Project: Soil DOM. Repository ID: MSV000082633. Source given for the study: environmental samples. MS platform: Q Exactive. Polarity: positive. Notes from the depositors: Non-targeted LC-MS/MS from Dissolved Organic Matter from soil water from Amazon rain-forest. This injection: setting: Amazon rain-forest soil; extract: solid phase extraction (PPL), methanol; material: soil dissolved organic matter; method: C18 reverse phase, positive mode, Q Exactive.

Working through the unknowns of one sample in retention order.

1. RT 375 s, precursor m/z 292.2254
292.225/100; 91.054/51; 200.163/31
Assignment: C18H30NO2+; most likely C18H30NO2 as [M]+. No structure assigned. Likely class: Benzene and substituted derivatives.
Candidates, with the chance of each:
C[N+](C)(CCCCCCCCC(=O)O)Cc1ccccc1 as [M]+ (in silico), p=0.16
11-(benzylamino)undecanoic acid, O=C(O)CCCCCCCCCCNCc1ccccc1 as [M+H]+, p=0.04
other, p=0.80
Peak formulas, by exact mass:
292.225 precursor
200.163 C11H22NO2+ loss of C7H8
91.054 C7H7+

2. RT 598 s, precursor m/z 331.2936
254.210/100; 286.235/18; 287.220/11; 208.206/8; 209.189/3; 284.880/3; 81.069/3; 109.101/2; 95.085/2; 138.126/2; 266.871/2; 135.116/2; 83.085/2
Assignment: Neutral losses: C2H7N to 286.235. Ranked ion formulas (unconfirmed): C18H39N2O3+, score 0.47.

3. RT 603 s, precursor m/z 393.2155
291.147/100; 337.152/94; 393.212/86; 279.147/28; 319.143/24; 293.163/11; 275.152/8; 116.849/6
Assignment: Neutral losses: C4H8 to 337.152. Ranked ion formulas (unconfirmed): C24H29N2O3+, score 0.86. Top candidate: [M+H]+ of C24H28N2O3. If C24H29N2O3+: assigned ions: 337.152 C20H21N2O3+, 319.143 C20H19N2O2+, 293.163 C19H21N2O+, 291.147 C19H19N2O+, 279.147 C18H19N2O+, 275.152 C19H19N2+.

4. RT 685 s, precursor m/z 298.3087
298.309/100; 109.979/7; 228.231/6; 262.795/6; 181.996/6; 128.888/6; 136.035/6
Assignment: Ion formula probably C19H40NO+.

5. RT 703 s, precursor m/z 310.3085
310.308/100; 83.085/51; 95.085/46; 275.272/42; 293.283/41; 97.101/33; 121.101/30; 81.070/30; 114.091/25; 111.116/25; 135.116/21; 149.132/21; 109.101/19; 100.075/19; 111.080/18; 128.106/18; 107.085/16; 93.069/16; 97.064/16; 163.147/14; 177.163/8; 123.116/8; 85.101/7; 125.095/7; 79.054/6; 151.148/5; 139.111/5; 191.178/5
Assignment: A weak lead: FA 20:1 amide, C20H39NO, [M+H]+.
Peak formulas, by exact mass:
310.308 precursor
293.283 C20H37O+ loss of NH3
275.272 C20H35+ loss of H2O + NH3
163.147 C12H19+
151.148 C11H19+
149.132 C11H17+
139.111 C9H15O+
135.116 C10H15+
128.106 C7H14NO+
125.095 C8H13O+
123.116 C9H15+
121.101 C9H13+
114.091 C6H12NO+
111.116 C8H15+
111.080 C7H11O+
109.101 C8H13+
107.085 C8H11+
100.075 C5H10NO+
97.101 C7H13+
97.064 C6H9O+
95.085 C7H11+
93.069 C7H9+
85.101 C6H13+
83.085 C6H11+
81.070 C6H9+
79.054 C6H7+

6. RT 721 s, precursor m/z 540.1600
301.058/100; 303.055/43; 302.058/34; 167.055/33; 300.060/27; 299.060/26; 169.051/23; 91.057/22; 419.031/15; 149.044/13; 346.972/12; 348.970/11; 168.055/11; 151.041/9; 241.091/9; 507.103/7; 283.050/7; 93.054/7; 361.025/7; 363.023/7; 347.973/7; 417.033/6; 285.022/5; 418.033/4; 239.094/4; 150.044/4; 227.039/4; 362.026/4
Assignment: Small ions: 168.055 C10H6N3+, 93.054 C3H9O3+.

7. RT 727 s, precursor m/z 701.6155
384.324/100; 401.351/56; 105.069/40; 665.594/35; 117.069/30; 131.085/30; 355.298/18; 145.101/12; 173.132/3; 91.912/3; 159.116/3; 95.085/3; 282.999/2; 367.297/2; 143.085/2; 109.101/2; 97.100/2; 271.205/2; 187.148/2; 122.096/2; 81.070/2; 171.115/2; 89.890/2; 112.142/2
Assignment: [M+H]+ of C44H80N2O4; a weak lead is CCCCCCC(O)CCCCCCCCCCC(=O)NCc1cccc(CNC(=O)CCCCCCCCCCC(O)CCCCCC)c1 or something close to it. Likely class: Fatty Acyls.
Candidates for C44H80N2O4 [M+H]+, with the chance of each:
CCCCCCC(O)CCCCCCCCCCC(=O)NCc1cccc(CNC(=O)CCCCCCCCCCC(O)CCCCCC)c1, p=0.53
other, p=0.47
Peak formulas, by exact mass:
665.594 C44H77N2O2+ loss of 2 H2O
401.351 C26H45N2O+
384.324 C26H42NO+
355.298 C25H39O+
145.101 C11H13+
131.085 C10H11+
117.069 C9H9+
105.069 C8H9+
